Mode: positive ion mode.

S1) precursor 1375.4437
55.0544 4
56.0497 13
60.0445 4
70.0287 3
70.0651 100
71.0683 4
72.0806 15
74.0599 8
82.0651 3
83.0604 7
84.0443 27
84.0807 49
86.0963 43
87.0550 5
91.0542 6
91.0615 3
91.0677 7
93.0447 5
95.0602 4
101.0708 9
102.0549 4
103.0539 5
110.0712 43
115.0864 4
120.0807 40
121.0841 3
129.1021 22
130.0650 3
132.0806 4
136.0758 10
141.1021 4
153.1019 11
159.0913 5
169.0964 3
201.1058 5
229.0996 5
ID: Fragments with one fitting formula: 153.1019 C8H13N2O+, 110.0712 C5H8N3+, 103.0539 C8H7+, 101.0708 C4H9N2O+, 91.0542 C7H7+, 87.0550 C3H7N2O+, 86.0963 C5H12N+, 84.0807 C5H10N+, 84.0443 C4H6NO+, 83.0604 C4H7N2+, 74.0599 C3H8NO+, 72.0806 C4H10N+, 70.0651 C4H8N+, 56.0497 C3H6N+. Often a marker: 110.0712 (histidine immonium), 86.0963 (leucine or isoleucine immonium), 84.0807 (lysine or pipecolate immonium); isomers are possible. Retention time: 298 s.

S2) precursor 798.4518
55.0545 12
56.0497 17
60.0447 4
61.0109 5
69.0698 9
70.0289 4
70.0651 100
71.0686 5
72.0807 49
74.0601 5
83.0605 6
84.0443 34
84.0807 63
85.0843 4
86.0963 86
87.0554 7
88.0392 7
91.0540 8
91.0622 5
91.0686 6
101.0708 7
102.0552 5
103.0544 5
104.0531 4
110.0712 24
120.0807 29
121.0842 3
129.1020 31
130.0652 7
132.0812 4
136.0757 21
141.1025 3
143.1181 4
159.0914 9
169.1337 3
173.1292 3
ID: Fragments with one fitting formula: 159.0914 C10H11N2+, 130.0652 C9H8N+, 110.0712 C5H8N3+, 103.0544 C8H7+, 102.0552 C4H8NO2+, 101.0708 C4H9N2O+, 91.0540 C7H7+, 88.0392 C3H6NO2+, 87.0554 C3H7N2O+, 86.0963 C5H12N+, 84.0807 C5H10N+, 84.0443 C4H6NO+, 83.0605 C4H7N2+, 74.0601 C3H8NO+, 72.0807 C4H10N+, 70.0651 C4H8N+, 69.0698 C5H9+, 56.0497 C3H6N+, 55.0545 C4H7+. Often a marker: 110.0712 (histidine immonium), 86.0963 (leucine or isoleucine immonium), 84.0807 (lysine or pipecolate immonium); isomers are possible. Retention time: 298 s.

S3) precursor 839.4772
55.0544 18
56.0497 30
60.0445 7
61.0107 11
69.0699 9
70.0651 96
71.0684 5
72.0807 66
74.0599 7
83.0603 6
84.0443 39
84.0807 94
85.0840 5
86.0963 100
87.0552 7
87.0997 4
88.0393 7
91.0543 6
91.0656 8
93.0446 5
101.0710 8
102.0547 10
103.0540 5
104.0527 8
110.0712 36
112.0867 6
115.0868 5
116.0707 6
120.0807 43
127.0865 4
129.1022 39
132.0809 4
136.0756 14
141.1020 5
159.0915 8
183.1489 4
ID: Fragments with one fitting formula: 159.0915 C10H11N2+, 116.0707 C5H10NO2+, 115.0868 C5H11N2O+, 112.0867 C5H10N3+, 110.0712 C5H8N3+, 103.0540 C8H7+, 102.0547 C4H8NO2+, 101.0710 C4H9N2O+, 93.0446 C5H5N2+, 91.0543 C7H7+, 88.0393 C3H6NO2+, 87.0552 C3H7N2O+, 86.0963 C5H12N+, 84.0807 C5H10N+, 84.0443 C4H6NO+, 83.0603 C4H7N2+, 74.0599 C3H8NO+, 72.0807 C4H10N+, 70.0651 C4H8N+, 69.0699 C5H9+, 60.0445 C2H6NO+, 56.0497 C3H6N+, 55.0544 C4H7+. Often a marker: 110.0712 (histidine immonium), 86.0963 (leucine or isoleucine immonium), 84.0807 (lysine or pipecolate immonium); isomers are possible. Retention time: 297 s.

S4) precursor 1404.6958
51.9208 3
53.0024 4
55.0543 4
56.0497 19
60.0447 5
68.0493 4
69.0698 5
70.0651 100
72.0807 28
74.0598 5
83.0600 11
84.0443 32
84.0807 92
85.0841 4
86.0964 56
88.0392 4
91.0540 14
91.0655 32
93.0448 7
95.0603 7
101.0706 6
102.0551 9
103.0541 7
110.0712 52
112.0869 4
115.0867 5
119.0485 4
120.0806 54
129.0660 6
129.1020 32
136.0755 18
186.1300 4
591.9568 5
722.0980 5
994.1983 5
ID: Fragments with one fitting formula: 129.0660 C5H9N2O2+, 110.0712 C5H8N3+, 103.0541 C8H7+, 102.0551 C4H8NO2+, 101.0706 C4H9N2O+, 95.0603 C5H7N2+, 93.0448 C5H5N2+, 91.0540 C7H7+, 86.0964 C5H12N+, 84.0807 C5H10N+, 84.0443 C4H6NO+, 83.0600 C4H7N2+, 72.0807 C4H10N+, 70.0651 C4H8N+, 60.0447 C2H6NO+, 56.0497 C3H6N+. Often a marker: 110.0712 (histidine immonium), 86.0964 (leucine or isoleucine immonium), 84.0807 (lysine or pipecolate immonium); isomers are possible. Retention time: 298 s.

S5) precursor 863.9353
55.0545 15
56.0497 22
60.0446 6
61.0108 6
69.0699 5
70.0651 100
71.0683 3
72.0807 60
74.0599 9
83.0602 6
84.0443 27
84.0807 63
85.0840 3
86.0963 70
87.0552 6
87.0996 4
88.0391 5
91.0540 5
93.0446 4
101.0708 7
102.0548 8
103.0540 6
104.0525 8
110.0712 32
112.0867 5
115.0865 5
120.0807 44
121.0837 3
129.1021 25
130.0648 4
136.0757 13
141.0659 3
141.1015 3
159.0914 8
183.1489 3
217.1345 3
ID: Fragments with one fitting formula: 159.0914 C10H11N2+, 115.0865 C5H11N2O+, 110.0712 C5H8N3+, 103.0540 C8H7+, 102.0548 C4H8NO2+, 101.0708 C4H9N2O+, 91.0540 C7H7+, 87.0552 C3H7N2O+, 86.0963 C5H12N+, 84.0807 C5H10N+, 84.0443 C4H6NO+, 83.0602 C4H7N2+, 74.0599 C3H8NO+, 72.0807 C4H10N+, 70.0651 C4H8N+, 69.0699 C5H9+, 60.0446 C2H6NO+, 56.0497 C3H6N+, 55.0545 C4H7+. Often a marker: 110.0712 (histidine immonium), 86.0963 (leucine or isoleucine immonium), 84.0807 (lysine or pipecolate immonium); isomers are possible. Retention time: 298 s.

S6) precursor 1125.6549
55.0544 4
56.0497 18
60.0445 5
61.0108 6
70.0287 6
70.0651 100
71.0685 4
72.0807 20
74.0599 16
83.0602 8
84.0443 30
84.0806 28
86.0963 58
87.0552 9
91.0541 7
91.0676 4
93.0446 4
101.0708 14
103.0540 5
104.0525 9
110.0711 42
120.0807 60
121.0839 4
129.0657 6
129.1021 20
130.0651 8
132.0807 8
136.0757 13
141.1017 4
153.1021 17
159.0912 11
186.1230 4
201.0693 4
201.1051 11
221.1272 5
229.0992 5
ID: Fragments with one fitting formula: 159.0912 C10H11N2+, 153.1021 C8H13N2O+, 132.0807 C9H10N+, 130.0651 C9H8N+, 129.0657 C5H9N2O2+, 110.0711 C5H8N3+, 101.0708 C4H9N2O+, 91.0541 C7H7+, 87.0552 C3H7N2O+, 86.0963 C5H12N+, 84.0806 C5H10N+, 84.0443 C4H6NO+, 83.0602 C4H7N2+, 74.0599 C3H8NO+, 72.0807 C4H10N+, 70.0651 C4H8N+, 70.0287 C3H4NO+, 56.0497 C3H6N+. Often a marker: 110.0711 (histidine immonium), 86.0963 (leucine or isoleucine immonium), 84.0806 (lysine or pipecolate immonium); isomers are possible. Retention time: 298 s.

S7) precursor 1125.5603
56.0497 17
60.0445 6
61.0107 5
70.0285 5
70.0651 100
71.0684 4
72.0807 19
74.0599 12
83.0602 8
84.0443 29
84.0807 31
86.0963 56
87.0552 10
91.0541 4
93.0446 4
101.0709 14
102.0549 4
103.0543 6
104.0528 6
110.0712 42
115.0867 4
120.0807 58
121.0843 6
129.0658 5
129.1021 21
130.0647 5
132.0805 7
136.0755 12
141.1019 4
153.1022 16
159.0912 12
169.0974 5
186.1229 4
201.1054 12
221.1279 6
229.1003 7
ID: Fragments with one fitting formula: 159.0912 C10H11N2+, 153.1022 C8H13N2O+, 132.0805 C9H10N+, 110.0712 C5H8N3+, 103.0543 C8H7+, 101.0709 C4H9N2O+, 87.0552 C3H7N2O+, 86.0963 C5H12N+, 84.0807 C5H10N+, 84.0443 C4H6NO+, 83.0602 C4H7N2+, 74.0599 C3H8NO+, 72.0807 C4H10N+, 70.0651 C4H8N+, 60.0445 C2H6NO+, 56.0497 C3H6N+. Often a marker: 110.0712 (histidine immonium), 86.0963 (leucine or isoleucine immonium), 84.0807 (lysine or pipecolate immonium); isomers are possible. Retention time: 298 s.

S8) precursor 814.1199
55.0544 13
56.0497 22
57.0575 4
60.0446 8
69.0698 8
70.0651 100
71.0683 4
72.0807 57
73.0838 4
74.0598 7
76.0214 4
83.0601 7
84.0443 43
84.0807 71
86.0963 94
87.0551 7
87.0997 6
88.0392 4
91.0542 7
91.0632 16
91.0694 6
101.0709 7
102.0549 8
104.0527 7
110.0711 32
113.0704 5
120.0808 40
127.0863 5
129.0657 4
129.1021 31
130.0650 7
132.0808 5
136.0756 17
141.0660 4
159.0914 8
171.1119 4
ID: Fragments with one fitting formula: 159.0914 C10H11N2+, 132.0808 C9H10N+, 130.0650 C9H8N+, 127.0863 C6H11N2O+, 110.0711 C5H8N3+, 102.0549 C4H8NO2+, 101.0709 C4H9N2O+, 91.0542 C7H7+, 87.0551 C3H7N2O+, 86.0963 C5H12N+, 84.0807 C5H10N+, 84.0443 C4H6NO+, 83.0601 C4H7N2+, 74.0598 C3H8NO+, 72.0807 C4H10N+, 70.0651 C4H8N+, 69.0698 C5H9+, 60.0446 C2H6NO+, 56.0497 C3H6N+, 55.0544 C4H7+. Often a marker: 110.0711 (histidine immonium), 86.0963 (leucine or isoleucine immonium), 84.0807 (lysine or pipecolate immonium); isomers are possible. Retention time: 299 s.

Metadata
Organism: Mus musculus
Mass spectrometer: Q Exactive
This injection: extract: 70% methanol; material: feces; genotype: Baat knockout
Dataset: BAAT knockout mouse metabolome
Keywords: Mouse, bile acid, BAAT
